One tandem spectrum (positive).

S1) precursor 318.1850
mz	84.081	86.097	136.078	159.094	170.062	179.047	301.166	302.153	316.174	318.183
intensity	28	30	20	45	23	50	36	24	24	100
label	C5H10N+	C5H12N+	C8H10NO+	C10H11N2+	C11H8NO+	C8H7N2O3+	-	C16H20N3O3+	-	C17H24N3O3+ (precursor)
Annotation: Ion C17H24N3O3+, likely [M+H]+ of C17H23N3O3; structure open. A better scan would help confirm this. Estimated probability 0.77. It comes off at 3.0 min.
Chance of each structure for C17H23N3O3 [M+H]+: tryptophylisoleucine, CCC(C)C(NC(=O)C(N)Cc1c[nH]c2ccccc12)C(=O)O, p=0.23 | CC(C)CC(NC(=O)C(N)Cc1c[nH]c2ccccc12)C(=O)O, p=0.16 | other, p=0.61

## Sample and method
Sample origin: Mus musculus
Instrument: maXis
Study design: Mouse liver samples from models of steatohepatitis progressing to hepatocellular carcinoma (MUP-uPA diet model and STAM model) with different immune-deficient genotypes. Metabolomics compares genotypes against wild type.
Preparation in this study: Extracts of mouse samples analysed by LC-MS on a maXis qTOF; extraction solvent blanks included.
Genotype: Cd8a knockout
Model: MUP-uPA
Data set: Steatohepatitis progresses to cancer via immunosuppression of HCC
Keywords: HCC, NAFLD, NASH
